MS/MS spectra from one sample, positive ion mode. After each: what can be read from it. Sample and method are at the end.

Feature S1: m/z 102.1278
41.0396,578
44.0498,1429 C2H6N+ loss of C4H10
46.0288,517
46.0652,5435 C2H8N+ loss of C4H8
57.0695,525 C4H9+ loss of C2H7N
58.0653,10000 C3H8N+ loss of C3H8
59.0737,400
72.0431,373
72.0813,3059 C4H10N+ loss of C2H6
73.9301,331
74.0608,901
74.0968,8516 C4H12N+ loss of C2H4
102.1276,7905 C6H16N+ (precursor)
Result: Likely Triethylamine, CCN(CC)CC (C6H15N, [M+H]+).
Chance of each structure for C6H15N [M+H]+: Triethylamine, CCN(CC)CC: 80%; not listed: 20%

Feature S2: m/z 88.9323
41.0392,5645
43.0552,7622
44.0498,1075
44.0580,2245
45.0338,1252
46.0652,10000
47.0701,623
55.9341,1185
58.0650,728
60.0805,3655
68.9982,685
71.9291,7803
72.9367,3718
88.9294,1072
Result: Reads as iron adduct ion (FeHO2+).

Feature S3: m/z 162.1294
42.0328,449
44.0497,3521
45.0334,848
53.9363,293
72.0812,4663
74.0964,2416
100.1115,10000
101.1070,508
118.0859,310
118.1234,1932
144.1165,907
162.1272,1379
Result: Small ions: 100.1115 C6H14N+, 74.0964 C4H12N+, 44.0497 C2H6N+.

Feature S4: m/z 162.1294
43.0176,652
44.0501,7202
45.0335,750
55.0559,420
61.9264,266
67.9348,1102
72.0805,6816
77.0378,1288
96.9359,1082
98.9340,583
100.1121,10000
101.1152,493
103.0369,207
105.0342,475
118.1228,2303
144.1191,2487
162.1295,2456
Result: Mass differences fit H2O to 144.1191. Small ions: 100.1121 C6H14N+, 72.0805 C4H10N+, 44.0501 C2H6N+.

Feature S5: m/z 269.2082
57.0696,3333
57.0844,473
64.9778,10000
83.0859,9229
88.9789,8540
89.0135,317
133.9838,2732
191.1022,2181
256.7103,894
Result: Small ions: 57.0696 C4H9+.

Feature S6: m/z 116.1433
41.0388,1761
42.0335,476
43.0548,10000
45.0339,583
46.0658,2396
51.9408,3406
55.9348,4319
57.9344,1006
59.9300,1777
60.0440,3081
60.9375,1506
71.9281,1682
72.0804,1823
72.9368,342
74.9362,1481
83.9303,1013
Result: Likely formula C7H17N ([M+H]+, ion C7H18N+). Much of the strong signal is not assigned to this ion.

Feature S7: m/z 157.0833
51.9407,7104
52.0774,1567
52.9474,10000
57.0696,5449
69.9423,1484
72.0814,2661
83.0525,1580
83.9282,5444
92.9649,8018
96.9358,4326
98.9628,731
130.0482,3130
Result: Small ions: 57.0696 C4H9+.

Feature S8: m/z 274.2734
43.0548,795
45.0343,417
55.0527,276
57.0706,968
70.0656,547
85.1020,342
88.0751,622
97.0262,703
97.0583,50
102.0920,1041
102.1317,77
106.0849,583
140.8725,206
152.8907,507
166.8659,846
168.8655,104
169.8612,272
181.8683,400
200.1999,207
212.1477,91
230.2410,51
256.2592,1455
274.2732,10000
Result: Ion formula C16H36NO2+; adduct and structure open.

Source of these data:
Source: Homo sapiens
Mass spectrometer: 6545 Q-TOF LC/MS
Study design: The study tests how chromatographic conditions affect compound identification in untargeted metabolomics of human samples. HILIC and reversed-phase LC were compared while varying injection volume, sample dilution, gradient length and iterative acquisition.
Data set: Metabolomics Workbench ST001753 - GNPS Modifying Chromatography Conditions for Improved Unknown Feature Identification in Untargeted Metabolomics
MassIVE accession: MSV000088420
